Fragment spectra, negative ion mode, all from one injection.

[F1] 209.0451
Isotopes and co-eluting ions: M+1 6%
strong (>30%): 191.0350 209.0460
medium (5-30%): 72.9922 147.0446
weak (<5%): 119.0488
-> Losses from the precursor: H2O to 191.0350. Ranked ion formulas (unconfirmed): C10H9O5- (35% of fragment height). Top candidate: [M-H]- of C10H10O5. If C10H9O5-: peaks explained: 191.0350 C10H7O4-, 147.0446 C9H7O2-. RT 684 s.

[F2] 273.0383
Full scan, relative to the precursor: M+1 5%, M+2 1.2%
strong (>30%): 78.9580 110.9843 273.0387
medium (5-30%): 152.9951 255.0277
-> Losses from the precursor: C6H10O5 to 110.9843. Likely formula C7H15O9P ([M-H]-, ion C7H14O9P-). RT 635 s.

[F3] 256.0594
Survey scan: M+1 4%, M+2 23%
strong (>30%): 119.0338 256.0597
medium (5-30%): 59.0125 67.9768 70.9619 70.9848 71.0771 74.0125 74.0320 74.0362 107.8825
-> The ion is C8H15ClNO6-. A better scan would help confirm this. RT 606 s.

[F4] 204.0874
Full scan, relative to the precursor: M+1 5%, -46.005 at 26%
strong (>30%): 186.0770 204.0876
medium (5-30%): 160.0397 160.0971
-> Losses from the precursor: H2O to 186.0770, CO2 to 160.0971. Best ion formula, uncertain: C8H14NO5-. RT 541 s.

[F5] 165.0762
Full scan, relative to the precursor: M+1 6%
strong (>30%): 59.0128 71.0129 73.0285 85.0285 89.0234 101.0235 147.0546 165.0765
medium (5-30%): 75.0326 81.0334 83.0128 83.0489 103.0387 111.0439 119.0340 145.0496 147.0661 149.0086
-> Losses from the precursor: H2O to 147.0661, 3 H2O to 111.0439. RT 501 s.

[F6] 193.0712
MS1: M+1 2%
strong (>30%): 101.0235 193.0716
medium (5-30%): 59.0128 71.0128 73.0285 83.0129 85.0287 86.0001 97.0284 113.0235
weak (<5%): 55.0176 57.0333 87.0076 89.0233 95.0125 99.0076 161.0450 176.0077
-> Best ion formula, uncertain: C7H13O6-. This spectrum alone may not be enough to confirm it. RT 480 s.

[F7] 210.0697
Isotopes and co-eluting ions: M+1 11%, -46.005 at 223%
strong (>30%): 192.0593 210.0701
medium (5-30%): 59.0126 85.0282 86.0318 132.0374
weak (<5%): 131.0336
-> Losses from the precursor: H2O to 192.0593. Best ion formula, uncertain: C7H13O7-. What was isolated is the M+1 isotope of that ion. RT 640 s.

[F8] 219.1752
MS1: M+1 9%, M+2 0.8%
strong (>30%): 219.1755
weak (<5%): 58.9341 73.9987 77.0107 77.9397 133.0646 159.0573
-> Best ion formula, uncertain: C15H23O-. A better scan would help confirm this. RT 1335 s.

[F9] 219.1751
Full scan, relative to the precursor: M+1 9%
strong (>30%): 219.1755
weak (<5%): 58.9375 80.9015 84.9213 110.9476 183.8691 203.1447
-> Best ion formula, uncertain: C15H23O-. A better scan would help confirm this. RT 611 s.

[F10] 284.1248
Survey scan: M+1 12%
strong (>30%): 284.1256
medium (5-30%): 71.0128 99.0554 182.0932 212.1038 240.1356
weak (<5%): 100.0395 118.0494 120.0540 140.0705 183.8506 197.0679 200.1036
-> Losses from the precursor: CO2 to 240.1356. Likely formula C12H19N3O5 ([M-H]-, ion C12H18N3O5-). RT 649 s.

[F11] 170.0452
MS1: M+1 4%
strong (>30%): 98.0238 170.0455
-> Best ion formula, uncertain: C7H8NO4-. This ion alone may not settle the call. RT 673 s.

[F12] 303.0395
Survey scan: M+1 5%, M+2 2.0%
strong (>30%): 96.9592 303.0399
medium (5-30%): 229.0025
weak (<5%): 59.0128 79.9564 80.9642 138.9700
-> Best ion formula, uncertain: C8H15O10S-. RT 626 s.

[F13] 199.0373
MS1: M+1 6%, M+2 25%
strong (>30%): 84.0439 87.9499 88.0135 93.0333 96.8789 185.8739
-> Best ion formula, uncertain: C6H12ClO5-. This ion alone may not settle the call. RT 644 s.

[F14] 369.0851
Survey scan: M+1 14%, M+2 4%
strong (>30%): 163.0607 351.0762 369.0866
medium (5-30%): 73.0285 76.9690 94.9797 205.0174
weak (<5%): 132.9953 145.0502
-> Losses from the precursor: H2O to 351.0762. Ranked ion formulas (unconfirmed): C17H13N4O6- (74% of fragment height). RT 482 s.

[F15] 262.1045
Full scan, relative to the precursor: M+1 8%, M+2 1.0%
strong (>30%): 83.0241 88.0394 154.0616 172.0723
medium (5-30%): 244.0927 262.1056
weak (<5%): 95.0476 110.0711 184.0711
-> Tentatively Creatine riboside, CN(CC(=O)O)C(N)=NC1OC(CO)C(O)C1O or a related isomer (C9H17N3O6, [M-H]-). Likely class: Carboxylic acids and derivatives. RT 661 s.
Candidates for C9H17N3O6 [M-H]-, with the chance of each: Creatine riboside, CN(CC(=O)O)C(N)=NC1OC(CO)C(O)C1O, p=0.38 | not listed, p=0.62

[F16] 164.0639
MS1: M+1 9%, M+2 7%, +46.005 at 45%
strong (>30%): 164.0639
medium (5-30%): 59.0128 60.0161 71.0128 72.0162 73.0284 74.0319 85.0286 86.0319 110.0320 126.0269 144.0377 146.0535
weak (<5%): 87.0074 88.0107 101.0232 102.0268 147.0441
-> Losses from the precursor: H2O to 146.0535, 3 H2O to 110.0320. RT 640 s.

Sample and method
Source: Homo sapiens
Acquired on: Thermo Q Exactive HF hybrid Orbitrap
Study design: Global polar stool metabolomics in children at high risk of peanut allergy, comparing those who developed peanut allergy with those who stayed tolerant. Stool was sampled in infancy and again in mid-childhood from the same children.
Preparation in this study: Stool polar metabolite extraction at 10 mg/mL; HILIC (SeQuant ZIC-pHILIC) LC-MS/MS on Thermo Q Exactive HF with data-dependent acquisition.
Time: infancy
Clinical group: not peanut allergic (tolerant)
Material: feces
Run details: chromatography: HILIC; SeQuant ZIC-pHILIC (150 x 2.1 mm,5um)
Data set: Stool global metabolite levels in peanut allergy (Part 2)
